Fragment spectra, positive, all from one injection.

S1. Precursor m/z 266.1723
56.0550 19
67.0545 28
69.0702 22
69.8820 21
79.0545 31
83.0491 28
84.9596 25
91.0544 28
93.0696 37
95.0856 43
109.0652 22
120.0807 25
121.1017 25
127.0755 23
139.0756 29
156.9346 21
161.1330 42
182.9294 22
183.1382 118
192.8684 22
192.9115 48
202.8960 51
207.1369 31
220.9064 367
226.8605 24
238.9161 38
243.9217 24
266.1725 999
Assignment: Likely inorganic or metal-containing ion. This scan alone may not settle the call. Confidence 0.78. Retention time: 4.3 min.

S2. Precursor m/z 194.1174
58.0656 180 C3H8N+ (C8H8O2 lost)
81.0337 50 C5H5O+ (C6H11NO lost)
111.9685 64
112.9668 54
130.9667 123
135.0442 622 C8H7O2+ (C3H9N lost)
148.9772 178
162.0553 274
194.1176 999 C11H16NO2+ precursor
Assignment: Ion C11H16NO2+, likely [M+H]+ of C11H15NO2; structure open. Confidence 0.80. Retention time: 4.3 min.

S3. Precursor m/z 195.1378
67.0546 235 C5H7+ (C7H12O2 lost)
71.9522 94
72.9375 150
79.0545 166 C6H7+ (C6H12O2 lost)
81.0337 458 C5H5O+ (C7H14O lost)
81.0701 542 C6H9+ (C6H10O2 lost)
91.0543 138 C7H7+ (C5H12O2 lost)
93.0699 425 C7H9+ (C5H10O2 lost)
95.0857 225 C7H11+ (C5H8O2 lost)
97.0649 96 C6H9O+ (C6H10O lost)
107.0856 201 C8H11+ (C4H8O2 lost)
112.9668 123
113.9638 999
117.0699 89 C9H9+ (C3H10O2 lost)
121.0651 118 C8H9O+ (C4H10O lost)
121.1012 97 C9H13+ (C3H6O2 lost)
130.9666 249
131.0856 139 C10H11+ (C2H8O2 lost)
131.9744 363
133.1011 181 C10H13+ (C2H6O2 lost)
135.0442 253
135.1168 389 C10H15+ (C2H4O2 lost)
148.9772 386
149.1329 155 C11H17+ (CH2O2 lost)
151.1120 225 C10H15O+ (C2H4O lost)
159.1170 126 C12H15+ (2 H2O lost)
177.1278 152 C12H17O+ (H2O lost)
195.1384 308 C12H19O2+ precursor
Assignment: Ion C12H19O2+, likely [M+H]+ of C12H18O2; structure open. Confidence 0.92. Retention time: 4.4 min.

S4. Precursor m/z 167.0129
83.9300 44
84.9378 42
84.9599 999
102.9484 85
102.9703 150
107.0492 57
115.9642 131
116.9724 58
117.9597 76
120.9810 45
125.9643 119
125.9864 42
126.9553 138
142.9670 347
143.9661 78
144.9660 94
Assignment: Likely inorganic or metal-containing ion. Confidence 0.80. Retention time: 4.3 min.

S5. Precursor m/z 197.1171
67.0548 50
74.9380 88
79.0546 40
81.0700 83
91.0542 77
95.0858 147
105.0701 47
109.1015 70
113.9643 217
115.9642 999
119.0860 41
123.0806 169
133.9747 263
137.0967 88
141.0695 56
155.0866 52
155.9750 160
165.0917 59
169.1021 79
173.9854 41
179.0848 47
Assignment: Ion formula C11H17O3+; adduct and structure open. Another ion of the same compound would help confirm this. Much of the strong signal is not assigned to this ion. Retention time: 4.2 min.

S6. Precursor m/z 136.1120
55.9349 71
67.0546 80 C5H7+ (C4H7N lost)
69.0702 30 C5H9+ (C4H5N lost)
72.9375 58
76.9332 77
79.0544 77 C6H7+ (C3H7N lost)
80.0497 30 C5H6N+ (C4H8 lost)
81.0337 26
81.0702 58 C6H9+ (C3H5N lost)
82.0653 28 C5H8N+ (C4H6 lost)
90.9477 33
91.0543 178 C7H7+ (C2H7N lost)
93.0701 84 C7H9+ (C2H5N lost)
94.0652 63 C6H8N+ (C3H6 lost)
94.9436 28
95.0856 65 C7H11+ (C2H3N lost)
107.0730 24
107.0856 45 C8H11+ (CH3N lost)
108.0810 81 C7H10N+ (C2H4 lost)
109.0649 63
109.1013 46 C8H13+ (HCN lost)
117.0700 31
117.9594 72
119.0491 33
119.0855 212 C9H11+ (NH3 lost)
121.0887 49
134.0965 246
136.1122 999 C9H14N+ precursor
Assignment: Ion formula C9H14N+; adduct and structure open. Confidence 0.99. Retention time: 4.4 min.

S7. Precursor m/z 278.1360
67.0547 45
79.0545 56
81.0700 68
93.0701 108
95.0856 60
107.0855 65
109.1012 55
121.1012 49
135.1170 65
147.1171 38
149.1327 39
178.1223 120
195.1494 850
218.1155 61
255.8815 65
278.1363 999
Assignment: Ion formula probably C13H21NNaO4+. This scan alone may not settle the call. Retention time: 4.5 min.

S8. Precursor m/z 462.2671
81.0701 114 C6H9+
95.0857 115 C7H11+
105.0699 131 C8H9+
107.0855 151 C8H11+
109.1012 89 C8H13+
119.0857 136 C9H11+
126.0220 999 C2H8NO3S+
133.1016 109 C10H13+
145.1009 213 C11H13+
147.1171 100 C11H15+
157.1013 107 C12H13+
159.1168 164 C12H15+
163.1119 170 C11H15O+
183.1171 90 C14H15+
185.1321 152 C14H17+
199.1480 227 C15H19+
208.0637 283 C7H14NO4S+
209.1327 500 C16H17+
211.1477 150 C16H19+
213.1637 205 C16H21+
225.1637 90 C17H21+
227.1437 423 C16H19O+
227.1785 211
241.1953 147 C18H25+
319.2421 527 C24H31+ (C2H9NO4S lost)
337.2526 970 C24H33O+ (C2H7NO3S lost)
338.2557 89
462.2681 668 C26H40NO4S+ precursor
Assignment: Ion formula probably C26H40NO4S+. Confidence 0.64. Retention time: 4.4 min.

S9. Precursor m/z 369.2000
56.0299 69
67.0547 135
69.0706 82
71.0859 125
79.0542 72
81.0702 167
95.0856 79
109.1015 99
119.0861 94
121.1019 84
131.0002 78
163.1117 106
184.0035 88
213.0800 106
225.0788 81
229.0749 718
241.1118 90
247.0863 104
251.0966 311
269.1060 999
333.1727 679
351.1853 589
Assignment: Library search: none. No confident formula. Fragments with one fitting formula: 163.1117 C11H15O+, 121.1019 C9H13+, 119.0861 C9H11+, 109.1015 C8H13+, 95.0856 C7H11+, 81.0702 C6H9+, 79.0542 C6H7+, 71.0859 C5H11+, 69.0706 C5H9+, 67.0547 C5H7+. Retention time: 4.4 min.

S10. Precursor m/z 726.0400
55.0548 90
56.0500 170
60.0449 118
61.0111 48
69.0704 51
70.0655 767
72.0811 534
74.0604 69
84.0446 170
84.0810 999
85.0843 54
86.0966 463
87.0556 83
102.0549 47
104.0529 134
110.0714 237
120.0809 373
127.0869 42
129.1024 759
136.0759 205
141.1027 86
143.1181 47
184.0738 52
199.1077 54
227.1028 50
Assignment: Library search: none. No confident formula. Fragments with one fitting formula: 141.1027 C7H13N2O+, 136.0759 C8H10NO+, 129.1024 C6H13N2O+, 120.0809 C8H10N+, 110.0714 C5H8N3+, 87.0556 C3H7N2O+, 86.0966 C5H12N+, 84.0810 C5H10N+, 84.0446 C4H6NO+, 74.0604 C3H8NO+, 72.0811 C4H10N+, 70.0655 C4H8N+, 69.0704 C5H9+, 60.0449 C2H6NO+, 56.0500 C3H6N+, 55.0548 C4H7+. Possible markers: 136.0759 (tyrosine immonium), 120.0809 (phenylalanine immonium), 110.0714 (histidine immonium). Retention time: 4.2 min.

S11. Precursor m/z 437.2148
96.9388 13
127.0758 14 C7H11O2+
293.1364 27 C14H22NaO5+ (C7H12O3 lost)
295.1147 21 C13H20NaO6+ (C8H14O2 lost)
309.1302 186 C14H22NaO6+ (C7H12O2 lost)
419.2004 22
437.2127 999 C21H34NaO8+ precursor
Assignment: Ion formula probably C21H34NaO8+. This scan alone may not settle the call. Confidence 0.74. Retention time: 4.3 min.

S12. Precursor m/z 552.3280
60.0812 65 C3H10N+
70.0653 41 C4H8N+
86.0966 237 C5H12N+
104.1070 811 C5H14NO+
124.9999 64 C2H6O4P+
184.0734 999 C5H15NO4P+
534.3209 86 C26H49NO8P+ (H2O lost)
552.3323 51 C26H51NO9P+ precursor
Assignment: Tentatively the lipid LPC 18:2;O2 (C26H50NO9P, [M+H]+). Confidence 0.91. Retention time: 4.3 min.

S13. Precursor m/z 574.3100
70.0656 210 C4H8N+
72.0810 98 C4H10N+
84.0810 133 C5H10N+
86.0966 443 C5H12N+
104.1070 999 C5H14NO+
129.1021 99
146.9818 77 C2H5NaO4P+
184.0732 149
391.2450 257 C21H36NaO5+ (C5H14NO4P lost)
515.2387 289 C23H41NaO9P+ (C3H9N lost)
574.3152 43 C26H50NNaO9P+ precursor
Assignment: Tentatively the lipid LPC 18:2;O2 (C26H50NO9P, [M+Na]+). Confidence 0.77. Retention time: 4.4 min.

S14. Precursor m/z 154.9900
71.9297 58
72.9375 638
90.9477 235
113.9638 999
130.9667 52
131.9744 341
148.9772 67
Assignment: Likely inorganic or metal-containing ion. Confidence 0.80. Retention time: 4.5 min.

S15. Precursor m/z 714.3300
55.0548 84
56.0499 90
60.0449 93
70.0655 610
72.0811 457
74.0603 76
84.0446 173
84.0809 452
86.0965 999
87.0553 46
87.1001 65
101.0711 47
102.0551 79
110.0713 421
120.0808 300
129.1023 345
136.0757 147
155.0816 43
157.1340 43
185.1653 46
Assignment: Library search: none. Tentative formulas, best first: C29H52N3O17+ 0.09. Fragments with one fitting formula: 136.0757 C8H10NO+, 129.1023 C6H13N2O+, 120.0808 C8H10N+, 110.0713 C5H8N3+, 102.0551 C4H8NO2+, 86.0965 C5H12N+, 84.0809 C5H10N+, 84.0446 C4H6NO+, 74.0603 C3H8NO+, 72.0811 C4H10N+, 70.0655 C4H8N+, 60.0449 C2H6NO+, 56.0499 C3H6N+, 55.0548 C4H7+. Possible markers: 120.0808 (phenylalanine immonium), 110.0713 (histidine immonium), 84.0809 (lysine or pipecolate immonium). Retention time: 4.4 min.

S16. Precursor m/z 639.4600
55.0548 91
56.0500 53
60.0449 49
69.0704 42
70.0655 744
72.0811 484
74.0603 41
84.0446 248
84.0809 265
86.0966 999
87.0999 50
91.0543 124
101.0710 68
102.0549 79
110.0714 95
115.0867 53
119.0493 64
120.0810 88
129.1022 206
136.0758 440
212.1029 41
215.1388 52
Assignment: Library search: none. No confident formula. Fragments with one fitting formula: 136.0758 C8H10NO+, 129.1022 C6H13N2O+, 120.0810 C8H10N+, 115.0867 C5H11N2O+, 110.0714 C5H8N3+, 102.0549 C4H8NO2+, 101.0710 C4H9N2O+, 91.0543 C7H7+, 86.0966 C5H12N+, 84.0809 C5H10N+, 84.0446 C4H6NO+, 72.0811 C4H10N+, 70.0655 C4H8N+, 56.0500 C3H6N+, 55.0548 C4H7+. Possible markers: 136.0758 (tyrosine immonium), 86.0966 (leucine or isoleucine immonium), 84.0809 (lysine or pipecolate immonium). Retention time: 4.4 min.

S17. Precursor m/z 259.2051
81.0704 177 C6H9+ (C12H18O lost)
93.0702 80 C7H9+ (C11H18O lost)
95.0863 65 C7H11+ (C11H16O lost)
102.0553 70
105.0704 302 C8H9+ (C10H18O lost)
107.0860 98 C8H11+ (C10H16O lost)
116.0712 308
117.0701 179 C9H9+ (C9H18O lost)
129.0701 182 C10H9+ (C8H18O lost)
131.0855 150 C10H11+ (C8H16O lost)
133.1019 86 C10H13+ (C8H14O lost)
143.0862 232 C11H11+ (C7H16O lost)
145.1013 317 C11H13+ (C7H14O lost)
147.1174 260 C11H15+ (C7H12O lost)
157.1021 109 C12H13+ (C6H14O lost)
159.1176 68 C12H15+ (C6H12O lost)
161.1334 236 C12H17+ (C6H10O lost)
171.1178 230 C13H15+ (C5H12O lost)
173.1334 272 C13H17+ (C5H10O lost)
175.1487 78 C13H19+ (C5H8O lost)
185.1330 190 C14H17+ (C4H10O lost)
189.1279 101 C13H17O+ (C5H10 lost)
199.1490 204 C15H19+ (C3H8O lost)
207.8761 680
225.8865 487
235.8707 340
241.1956 301 C18H25+ (H2O lost)
259.2066 999 C18H27O+ precursor
Assignment: Ion formula C18H27O+; adduct and structure open. Confidence 1.00. Retention time: 4.4 min.

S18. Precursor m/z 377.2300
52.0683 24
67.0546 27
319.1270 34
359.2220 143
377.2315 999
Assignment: Ion formula C20H34NaO5+; adduct and structure open. This scan alone may not settle the call. Retention time: 4.4 min.

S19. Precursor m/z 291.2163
57.0341 999 C3H5O+
59.0496 292 C3H7O+
65.9214 46
67.0544 56 C5H7+
81.0698 89 C6H9+
99.0807 118 C6H11O+ (C9H20O4 lost)
127.8631 54
131.0855 65 C10H11+ (C5H20O5 lost)
135.0806 94 C9H11O+ (C6H20O4 lost)
135.1182 58
147.1157 67
149.0956 57 C10H13O+ (C5H18O4 lost)
160.7958 55
190.1225 62
202.8243 66
259.1701 79
273.1849 101
286.6847 71
Assignment: Ion C15H31O5+, likely [M+H]+ of C15H30O5; structure open. Confidence 0.72. Retention time: 4.3 min.
Structure candidates, most likely first: 13% PPG (5), CC(O)COC(C)COC(C)COC(C)COC(C)CO as [M+H-H2O]+; 4% CC(CO)OCC(C)OCC(C)OC1(O)CCCCC1 as [M+H]+; 4% 2-[2-[2-(2-prop-2-enoxypropoxy)propoxy]propoxy]propan-1-ol, C=CCOC(C)COC(C)COC(C)COC(C)CO as [M+H]+; 79% something else

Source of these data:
Organism or sample type: Mus musculus
Acquired on: Q Exactive
Preparation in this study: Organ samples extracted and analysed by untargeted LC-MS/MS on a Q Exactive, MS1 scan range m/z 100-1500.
Material: thymus
Sex: female
Data set: ABX 3D Mouse Plates 22-28
Keywords: 3DMouse
